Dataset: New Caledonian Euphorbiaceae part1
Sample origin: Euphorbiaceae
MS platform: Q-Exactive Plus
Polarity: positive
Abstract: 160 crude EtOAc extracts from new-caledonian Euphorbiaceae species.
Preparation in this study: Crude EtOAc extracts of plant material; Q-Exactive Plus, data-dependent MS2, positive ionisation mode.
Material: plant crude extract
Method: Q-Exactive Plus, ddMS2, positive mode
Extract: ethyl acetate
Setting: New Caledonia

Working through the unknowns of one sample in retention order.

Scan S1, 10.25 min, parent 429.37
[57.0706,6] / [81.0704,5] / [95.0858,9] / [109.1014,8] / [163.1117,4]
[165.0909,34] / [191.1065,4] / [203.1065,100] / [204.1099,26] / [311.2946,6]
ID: Low-mass fragments fit 109.1014 C8H13+, 95.0858 C7H11+, 81.0704 C6H9+, 57.0706 C4H9+.

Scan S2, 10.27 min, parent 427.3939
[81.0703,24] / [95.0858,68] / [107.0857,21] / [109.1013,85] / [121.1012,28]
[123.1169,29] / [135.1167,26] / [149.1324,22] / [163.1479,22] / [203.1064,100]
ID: Low-mass fragments fit 163.1479 C12H19+, 149.1324 C11H17+, 123.1169 C9H15+, 109.1013 C8H13+, 107.0857 C8H11+, 95.0858 C7H11+, 81.0703 C6H9+.

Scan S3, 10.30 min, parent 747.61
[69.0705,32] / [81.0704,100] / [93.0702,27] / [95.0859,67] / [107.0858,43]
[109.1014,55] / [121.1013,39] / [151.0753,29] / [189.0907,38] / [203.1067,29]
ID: Low-mass fragments fit 109.1014 C8H13+, 107.0858 C8H11+, 95.0859 C7H11+, 93.0702 C7H9+, 81.0704 C6H9+, 69.0705 C5H9+.

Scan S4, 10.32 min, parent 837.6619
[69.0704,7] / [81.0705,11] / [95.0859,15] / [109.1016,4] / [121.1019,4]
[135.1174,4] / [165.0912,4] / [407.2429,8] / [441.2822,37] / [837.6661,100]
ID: Low-mass fragments fit 109.1016 C8H13+, 95.0859 C7H11+, 81.0705 C6H9+, 69.0704 C5H9+.

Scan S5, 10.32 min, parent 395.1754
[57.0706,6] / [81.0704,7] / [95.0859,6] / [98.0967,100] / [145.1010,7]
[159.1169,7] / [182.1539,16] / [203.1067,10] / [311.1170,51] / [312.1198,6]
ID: Low-mass fragments fit 159.1169 C12H15+, 145.1010 C11H13+, 98.0967 C6H12N+, 95.0859 C7H11+, 81.0704 C6H9+, 57.0706 C4H9+.

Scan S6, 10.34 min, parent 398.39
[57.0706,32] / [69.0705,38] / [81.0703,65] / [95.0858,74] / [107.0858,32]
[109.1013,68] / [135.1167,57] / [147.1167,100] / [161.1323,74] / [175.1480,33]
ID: Low-mass fragments fit 161.1323 C12H17+, 147.1167 C11H15+, 109.1013 C8H13+, 107.0858 C8H11+, 95.0858 C7H11+, 81.0703 C6H9+, 69.0705 C5H9+, 57.0706 C4H9+.

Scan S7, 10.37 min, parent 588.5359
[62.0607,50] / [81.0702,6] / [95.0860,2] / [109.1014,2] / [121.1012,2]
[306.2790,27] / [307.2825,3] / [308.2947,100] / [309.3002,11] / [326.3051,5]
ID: Low-mass fragments fit 81.0702 C6H9+, 62.0607 C2H8NO+.

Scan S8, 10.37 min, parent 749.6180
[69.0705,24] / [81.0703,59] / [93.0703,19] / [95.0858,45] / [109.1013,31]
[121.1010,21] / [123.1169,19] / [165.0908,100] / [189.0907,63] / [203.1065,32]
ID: Low-mass fragments fit 123.1169 C9H15+, 109.1013 C8H13+, 95.0858 C7H11+, 93.0703 C7H9+, 81.0703 C6H9+, 69.0705 C5H9+.

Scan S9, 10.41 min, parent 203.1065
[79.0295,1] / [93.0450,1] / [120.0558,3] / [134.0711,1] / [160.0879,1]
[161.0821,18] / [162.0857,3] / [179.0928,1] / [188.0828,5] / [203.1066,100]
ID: Low-mass fragments fit 134.0711 C7H8N3+.

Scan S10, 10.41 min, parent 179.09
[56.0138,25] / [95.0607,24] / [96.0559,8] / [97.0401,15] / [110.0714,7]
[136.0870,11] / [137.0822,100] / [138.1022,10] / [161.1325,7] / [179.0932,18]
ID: Low-mass fragments fit 137.0822 C6H9N4+, 110.0714 C5H8N3+, 97.0401 C4H5N2O+, 96.0559 C4H6N3+, 95.0607 C5H7N2+, 56.0138 C2H2NO+.

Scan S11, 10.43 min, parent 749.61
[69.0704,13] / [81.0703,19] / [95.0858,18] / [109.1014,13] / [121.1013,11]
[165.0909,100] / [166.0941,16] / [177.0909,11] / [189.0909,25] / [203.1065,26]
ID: Low-mass fragments fit 109.1014 C8H13+, 95.0858 C7H11+, 81.0703 C6H9+, 69.0704 C5H9+.

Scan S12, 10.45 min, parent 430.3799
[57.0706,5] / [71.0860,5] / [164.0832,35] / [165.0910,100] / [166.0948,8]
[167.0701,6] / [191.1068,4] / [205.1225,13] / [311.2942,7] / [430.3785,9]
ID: Low-mass fragments fit 71.0860 C5H11+. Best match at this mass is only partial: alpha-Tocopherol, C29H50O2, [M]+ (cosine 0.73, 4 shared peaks).

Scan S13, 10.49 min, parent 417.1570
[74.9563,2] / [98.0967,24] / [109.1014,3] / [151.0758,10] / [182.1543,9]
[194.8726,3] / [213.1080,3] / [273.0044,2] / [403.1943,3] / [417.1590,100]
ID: Low-mass fragments fit 151.0758 C9H11O2+, 109.1014 C8H13+, 98.0967 C6H12N+.

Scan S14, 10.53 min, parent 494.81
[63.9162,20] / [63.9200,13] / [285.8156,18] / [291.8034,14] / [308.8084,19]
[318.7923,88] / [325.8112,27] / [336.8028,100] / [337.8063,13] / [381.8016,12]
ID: Reads as inorganic or metal-containing ion.

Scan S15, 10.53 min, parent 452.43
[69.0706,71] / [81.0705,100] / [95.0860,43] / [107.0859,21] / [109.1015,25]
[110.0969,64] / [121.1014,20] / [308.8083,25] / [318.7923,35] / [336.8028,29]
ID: Low-mass fragments fit 110.0969 C7H12N+, 109.1015 C8H13+, 107.0859 C8H11+, 95.0860 C7H11+, 81.0705 C6H9+, 69.0706 C5H9+.
